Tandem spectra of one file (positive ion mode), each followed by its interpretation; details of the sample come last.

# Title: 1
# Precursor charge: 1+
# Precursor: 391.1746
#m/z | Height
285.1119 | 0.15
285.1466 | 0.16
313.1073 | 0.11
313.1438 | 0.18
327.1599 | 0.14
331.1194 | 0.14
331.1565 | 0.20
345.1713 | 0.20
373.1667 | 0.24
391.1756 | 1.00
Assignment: Ion C21H27O7+, likely [M+H]+ of C21H26O7; structure open. RT = 332 s

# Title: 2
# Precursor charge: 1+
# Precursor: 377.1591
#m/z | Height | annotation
257.1160 | 0.09 | C16H17O3+ (loss of C4H8O4)
271.1320 | 0.12 | C17H19O3+ (loss of C3H6O4)
285.1445 | 0.07 | 
299.1269 | 0.12 | C18H19O4+ (loss of C2H6O3)
313.1429 | 0.10 | C19H21O4+ (loss of CH2O2 + H2O)
317.1387 | 0.14 | 
331.1537 | 0.15 | C19H23O5+ (loss of CH2O2)
345.1356 | 0.10 | 
359.1487 | 0.15 | C20H23O6+ (loss of H2O)
377.1591 | 1.00 | precursor
Assignment: Ion C20H25O7+, likely [M+H]+ of C20H24O7; structure open. Estimated probability 0.80. RT = 333 s

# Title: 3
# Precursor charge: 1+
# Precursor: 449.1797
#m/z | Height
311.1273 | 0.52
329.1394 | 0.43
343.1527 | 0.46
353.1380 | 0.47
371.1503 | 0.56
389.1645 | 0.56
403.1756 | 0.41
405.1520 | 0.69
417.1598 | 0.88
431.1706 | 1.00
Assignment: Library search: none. No confident formula. RT = 335 s

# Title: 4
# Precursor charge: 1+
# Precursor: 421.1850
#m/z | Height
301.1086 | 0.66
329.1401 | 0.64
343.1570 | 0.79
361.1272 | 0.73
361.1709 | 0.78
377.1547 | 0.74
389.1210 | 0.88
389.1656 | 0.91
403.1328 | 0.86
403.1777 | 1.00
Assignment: Tentative composition C22H29O8+. RT = 335 s

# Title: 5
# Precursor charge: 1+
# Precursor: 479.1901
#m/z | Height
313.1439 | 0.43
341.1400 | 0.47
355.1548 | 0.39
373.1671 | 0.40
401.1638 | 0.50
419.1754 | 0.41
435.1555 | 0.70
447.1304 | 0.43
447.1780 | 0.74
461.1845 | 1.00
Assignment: The ion is C24H31O10+. This scan alone may not settle the call. RT = 336 s

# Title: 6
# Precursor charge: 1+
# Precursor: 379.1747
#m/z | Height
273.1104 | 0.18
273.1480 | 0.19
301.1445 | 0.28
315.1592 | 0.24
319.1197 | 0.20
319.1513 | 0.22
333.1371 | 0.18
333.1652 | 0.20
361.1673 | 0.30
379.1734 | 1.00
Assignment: The ion is C20H27O7+. This scan alone may not settle the call. RT = 336 s

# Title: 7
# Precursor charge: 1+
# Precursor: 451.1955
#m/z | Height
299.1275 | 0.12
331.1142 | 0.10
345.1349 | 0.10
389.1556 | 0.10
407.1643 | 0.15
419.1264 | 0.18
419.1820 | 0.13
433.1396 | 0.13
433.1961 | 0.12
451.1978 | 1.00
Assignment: Tentative composition C23H31O9+. This scan alone may not settle the call. RT = 337 s

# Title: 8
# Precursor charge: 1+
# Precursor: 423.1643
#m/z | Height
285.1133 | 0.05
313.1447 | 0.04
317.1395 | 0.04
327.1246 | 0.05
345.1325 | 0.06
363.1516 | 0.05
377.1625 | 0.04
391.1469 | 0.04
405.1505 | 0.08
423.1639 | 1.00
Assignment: Tentative composition C21H27O9+. RT = 339 s

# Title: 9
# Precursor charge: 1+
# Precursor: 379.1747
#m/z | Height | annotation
273.1107 | 0.21 | C16H17O4+ (loss of C4H10O3)
301.1060 | 0.17 | C17H17O5+ (loss of C3H10O2)
301.1424 | 0.22 | C18H21O4+ (loss of C2H6O3)
315.1581 | 0.19 | C19H23O4+ (loss of CH2O2 + H2O)
319.1183 | 0.19 | 
319.1540 | 0.23 | C18H23O5+ (loss of C2H4O2)
333.1692 | 0.23 | C19H25O5+ (loss of CH2O2)
343.1533 | 0.17 | C20H23O5+ (loss of 2 H2O)
361.1646 | 0.26 | 
379.1752 | 1.00 | precursor
Assignment: Ion C20H27O7+, likely [M+H]+ of C20H26O7; structure open. Estimated probability 0.97. RT = 340 s

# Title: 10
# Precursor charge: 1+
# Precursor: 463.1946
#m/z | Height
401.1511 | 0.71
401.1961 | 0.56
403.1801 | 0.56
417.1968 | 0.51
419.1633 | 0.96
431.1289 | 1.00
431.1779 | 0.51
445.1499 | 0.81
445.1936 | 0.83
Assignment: The ion is C24H31O9+. This scan alone may not settle the call. RT = 343 s

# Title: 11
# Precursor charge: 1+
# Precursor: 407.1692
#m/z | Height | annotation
301.1428 | 0.12 | C18H21O4+ (loss of C3H6O4)
311.1269 | 0.10 | C19H19O4+ (loss of C2H8O4)
315.1224 | 0.10 | C18H19O5+ (loss of C3H8O3)
329.1380 | 0.16 | C19H21O5+ (loss of C2H6O3)
343.1537 | 0.11 | C20H23O5+ (loss of CH2O2 + H2O)
347.1511 | 0.15 | 
361.1661 | 0.10 | 
375.1445 | 0.10 | 
389.1605 | 0.15 | 
407.1704 | 1.00 | precursor
Assignment: Ion C21H27O8+, likely [M+H]+ of C21H26O8; structure open. Estimated probability 0.87. RT = 345 s

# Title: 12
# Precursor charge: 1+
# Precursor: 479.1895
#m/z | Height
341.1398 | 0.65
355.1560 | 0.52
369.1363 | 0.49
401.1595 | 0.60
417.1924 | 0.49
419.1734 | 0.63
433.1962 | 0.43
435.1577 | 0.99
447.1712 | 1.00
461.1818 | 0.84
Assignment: The ion is C24H31O10+. This scan alone may not settle the call. RT = 346 s

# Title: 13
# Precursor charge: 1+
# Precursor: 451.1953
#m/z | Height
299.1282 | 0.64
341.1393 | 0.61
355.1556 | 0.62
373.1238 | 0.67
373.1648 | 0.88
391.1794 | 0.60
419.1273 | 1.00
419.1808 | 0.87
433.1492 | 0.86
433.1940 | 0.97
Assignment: Tentative composition C23H31O9+. This scan alone may not settle the call. RT = 351 s

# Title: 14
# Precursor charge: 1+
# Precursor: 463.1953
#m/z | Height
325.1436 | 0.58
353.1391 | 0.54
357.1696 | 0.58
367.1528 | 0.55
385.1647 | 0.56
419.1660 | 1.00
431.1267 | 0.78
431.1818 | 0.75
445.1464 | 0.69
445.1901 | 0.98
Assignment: Ion C24H31O9+, likely [M+H]+ of C24H30O9; structure open. RT = 355 s

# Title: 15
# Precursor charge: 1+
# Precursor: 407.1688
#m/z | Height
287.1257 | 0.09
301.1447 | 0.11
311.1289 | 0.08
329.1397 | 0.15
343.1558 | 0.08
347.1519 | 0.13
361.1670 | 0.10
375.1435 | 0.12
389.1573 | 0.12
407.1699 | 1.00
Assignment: Ion C21H27O8+, likely [M+H]+ of C21H26O8; structure open. RT = 356 s

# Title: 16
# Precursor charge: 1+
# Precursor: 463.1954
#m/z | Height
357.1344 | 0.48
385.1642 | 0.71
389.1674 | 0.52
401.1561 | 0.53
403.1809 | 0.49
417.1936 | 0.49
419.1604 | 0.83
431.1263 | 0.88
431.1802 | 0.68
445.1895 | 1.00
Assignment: The ion is C24H31O9+. This scan alone may not settle the call. RT = 357 s

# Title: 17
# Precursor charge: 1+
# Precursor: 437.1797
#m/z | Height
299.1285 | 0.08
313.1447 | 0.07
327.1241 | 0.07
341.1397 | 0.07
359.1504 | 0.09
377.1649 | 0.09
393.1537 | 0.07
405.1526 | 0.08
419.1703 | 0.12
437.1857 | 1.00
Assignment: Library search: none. No confident formula. Precursor loses CH4O to 405.1526. RT = 359 s

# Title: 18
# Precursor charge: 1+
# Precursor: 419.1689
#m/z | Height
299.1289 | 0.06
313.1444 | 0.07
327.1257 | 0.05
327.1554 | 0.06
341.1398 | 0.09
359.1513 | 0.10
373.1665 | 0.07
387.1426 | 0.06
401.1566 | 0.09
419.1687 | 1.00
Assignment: Tentative composition C22H27O8+. RT = 360 s

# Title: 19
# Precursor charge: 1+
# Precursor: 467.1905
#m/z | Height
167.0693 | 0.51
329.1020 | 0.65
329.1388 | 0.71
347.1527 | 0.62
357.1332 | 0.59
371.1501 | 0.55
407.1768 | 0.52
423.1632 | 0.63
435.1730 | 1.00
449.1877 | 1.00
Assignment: The ion is C23H31O10+. This scan alone may not settle the call. RT = 360 s

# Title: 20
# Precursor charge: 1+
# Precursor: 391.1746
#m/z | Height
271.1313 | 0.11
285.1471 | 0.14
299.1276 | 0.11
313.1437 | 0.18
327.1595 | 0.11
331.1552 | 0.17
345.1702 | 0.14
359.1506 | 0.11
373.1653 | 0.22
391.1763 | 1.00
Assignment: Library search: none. Candidate ion formulas, none certain: C22H23N4O3+, score 0.17. RT = 364 s

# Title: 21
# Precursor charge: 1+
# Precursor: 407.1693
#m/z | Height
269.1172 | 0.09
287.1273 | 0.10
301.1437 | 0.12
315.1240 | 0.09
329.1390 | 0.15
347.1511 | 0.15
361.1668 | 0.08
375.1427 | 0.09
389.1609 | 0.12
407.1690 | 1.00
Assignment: The ion is C21H27O8+. This scan alone may not settle the call. RT = 364 s

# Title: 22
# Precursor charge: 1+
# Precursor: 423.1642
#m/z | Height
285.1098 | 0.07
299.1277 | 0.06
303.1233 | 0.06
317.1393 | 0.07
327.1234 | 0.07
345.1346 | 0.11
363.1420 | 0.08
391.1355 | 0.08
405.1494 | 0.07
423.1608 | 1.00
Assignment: Tentative composition C21H27O9+. This scan alone may not settle the call. RT = 366 s

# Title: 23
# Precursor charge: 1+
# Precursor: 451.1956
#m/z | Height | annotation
309.1462 | 0.64 | C20H21O3+ (loss of C3H10O6)
313.1417 | 0.77 | C19H21O4+ (loss of C4H10O5)
327.1572 | 0.83 | C20H23O4+ (loss of C3H8O5)
331.1171 | 0.63 | C18H19O6+ (loss of C5H12O3)
341.1375 | 0.67 | C20H21O5+ (loss of C3H10O4)
355.1531 | 1.00 | C21H23O5+ (loss of C2H8O4)
373.1678 | 0.89 | 
391.1784 | 0.75 | 
419.1734 | 0.80 | 
433.1884 | 0.73 | 
Assignment: Tentative composition C23H31O9+. This scan alone may not settle the call. Estimated probability 0.76. RT = 370 s

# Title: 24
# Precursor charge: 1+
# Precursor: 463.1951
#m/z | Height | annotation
325.1437 | 0.55 | 
339.1589 | 0.64 | C21H23O4+ (loss of C3H8O5)
343.1540 | 0.55 | C20H23O5+ (loss of C4H8O4)
357.1702 | 0.55 | 
367.1527 | 0.54 | C22H23O5+ (loss of C2H8O4)
385.1654 | 0.76 | 
403.1769 | 0.50 | 
419.1611 | 0.77 | 
431.1747 | 0.95 | 
445.1857 | 1.00 | 
Assignment: The ion is C24H31O9+. This scan alone may not settle the call. Estimated probability 0.91. RT = 373 s.
Chance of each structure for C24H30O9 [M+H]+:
- COC(=O)C1CC(OC(C)=O)C(=O)C2C1(C)CCC1C(=O)OC(C(O)c3ccco3)CC12C, p=0.16
- COC(=O)C1CC(OC(C)=O)C(=O)C2C1(C)CCC1C(=O)OC(c3ccoc3CO)CC12C, p=0.12
- Retrocalamin, COC(=O)CC(O)C1(C)CC(=O)C(O)C2(C)C1CCC1(C)C(c3ccoc3)OC(=O)C3OC312, p=0.03
- none of these, p=0.69

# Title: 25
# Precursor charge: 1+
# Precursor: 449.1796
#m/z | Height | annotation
311.1270 | 0.05 | C19H19O4+ (loss of C4H10O5)
339.1224 | 0.04 | C20H19O5+ (loss of C3H10O4)
343.1545 | 0.05 | 
353.1378 | 0.05 | C21H21O5+ (loss of C2H8O4)
357.1345 | 0.05 | 
371.1495 | 0.06 | 
389.1582 | 0.05 | C21H25O7+ (loss of C2H4O2)
417.1543 | 0.05 | C22H25O8+ (loss of CH4O)
431.1633 | 0.06 | 
449.1808 | 1.00 | precursor
Assignment: The ion is C23H29O9+. This scan alone may not settle the call. Estimated probability 0.93. RT = 374 s

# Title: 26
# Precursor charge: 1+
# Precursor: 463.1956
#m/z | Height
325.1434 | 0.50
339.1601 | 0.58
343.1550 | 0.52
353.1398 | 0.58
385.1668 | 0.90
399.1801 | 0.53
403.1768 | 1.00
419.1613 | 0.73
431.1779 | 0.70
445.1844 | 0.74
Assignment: The ion is C24H31O9+. This scan alone may not settle the call. RT = 374 s

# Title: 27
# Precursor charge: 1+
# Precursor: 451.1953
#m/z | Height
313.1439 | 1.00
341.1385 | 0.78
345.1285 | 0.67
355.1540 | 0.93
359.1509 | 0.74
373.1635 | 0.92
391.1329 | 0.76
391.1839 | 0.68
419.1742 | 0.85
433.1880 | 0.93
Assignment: Ion C23H31O9+, likely [M+H]+ of C23H30O9; structure open. RT = 375 s

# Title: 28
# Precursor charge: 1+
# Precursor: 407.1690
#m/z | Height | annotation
269.1160 | 0.08 | C17H17O3+ (loss of C4H10O5)
287.1260 | 0.08 | C17H19O4+ (loss of C4H8O4)
301.1430 | 0.10 | C18H21O4+ (loss of C3H6O4)
315.1220 | 0.09 | C18H19O5+ (loss of C3H8O3)
329.1382 | 0.12 | C19H21O5+ (loss of C2H6O3)
347.1498 | 0.12 | 
361.1640 | 0.09 | C20H25O6+ (loss of CH2O2)
375.1445 | 0.10 | 
389.1551 | 0.10 | 
407.1674 | 1.00 | precursor
Assignment: Ion C21H27O8+, likely [M+H]+ of C21H26O8; structure open. Estimated probability 0.86. RT = 376 s

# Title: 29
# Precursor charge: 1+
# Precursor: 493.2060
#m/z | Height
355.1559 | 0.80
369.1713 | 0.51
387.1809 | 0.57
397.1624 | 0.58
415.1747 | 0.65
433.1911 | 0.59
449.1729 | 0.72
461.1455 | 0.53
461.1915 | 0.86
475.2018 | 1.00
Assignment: Tentative composition C25H33O10+. This scan alone may not settle the call. RT = 378 s

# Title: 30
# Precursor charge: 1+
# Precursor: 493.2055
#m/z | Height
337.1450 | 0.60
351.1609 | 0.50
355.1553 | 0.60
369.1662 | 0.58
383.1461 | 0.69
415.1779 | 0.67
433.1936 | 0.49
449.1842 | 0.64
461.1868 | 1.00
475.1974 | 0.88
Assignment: The ion is C25H33O10+. This scan alone may not settle the call. RT = 380 s

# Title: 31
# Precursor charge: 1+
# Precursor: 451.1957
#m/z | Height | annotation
313.1429 | 0.94 | C19H21O4+ (loss of C4H10O5)
327.1590 | 0.82 | C20H23O4+ (loss of C3H8O5)
341.1371 | 0.72 | C20H21O5+ (loss of C3H10O4)
345.1321 | 0.65 | C19H21O6+ (loss of C4H10O3)
355.1528 | 1.00 | C21H23O5+ (loss of C2H8O4)
359.1153 | 0.64 | 
359.1440 | 0.74 | 
373.1634 | 1.00 | C21H25O6+ (loss of C2H6O3)
419.1766 | 0.73 | 
433.1880 | 0.95 | 
Assignment: Ion C23H31O9+, likely [M+H]+ of C23H30O9; structure open. This scan alone may not settle the call. Estimated probability 0.77. RT = 381 s

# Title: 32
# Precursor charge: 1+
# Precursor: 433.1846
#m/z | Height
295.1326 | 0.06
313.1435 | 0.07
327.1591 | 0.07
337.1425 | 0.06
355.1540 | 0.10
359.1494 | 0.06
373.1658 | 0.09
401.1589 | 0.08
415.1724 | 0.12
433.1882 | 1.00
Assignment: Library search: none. No confident formula. Precursor loses H2O to 415.1724. RT = 383 s

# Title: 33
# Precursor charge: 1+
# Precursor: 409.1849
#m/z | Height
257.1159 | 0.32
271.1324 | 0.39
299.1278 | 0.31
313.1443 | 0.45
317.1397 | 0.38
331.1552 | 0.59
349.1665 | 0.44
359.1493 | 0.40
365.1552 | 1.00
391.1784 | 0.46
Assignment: Tentative composition C21H29O8+. This scan alone may not settle the call. RT = 386 s

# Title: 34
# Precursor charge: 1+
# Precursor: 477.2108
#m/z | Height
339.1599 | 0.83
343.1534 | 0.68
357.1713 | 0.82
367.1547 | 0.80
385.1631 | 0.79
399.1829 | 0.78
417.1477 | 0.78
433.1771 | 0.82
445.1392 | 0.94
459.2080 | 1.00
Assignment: The ion is C25H33O9+. This scan alone may not settle the call. RT = 388 s

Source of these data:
Source given for the study: environmental samples
Acquired on: Q Exactive
Study design: Deep (>500 m) Pacific Ocean seawater samples from several sites were analysed for refractory dissolved organic matter by untargeted mass spectrometry. The design is descriptive across sampling sites, with blanks and standards as controls.
Material: deep seawater dissolved organic matter
Setting: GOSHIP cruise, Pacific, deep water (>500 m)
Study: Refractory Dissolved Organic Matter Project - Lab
Keywords: dissolved organic matter
MassIVE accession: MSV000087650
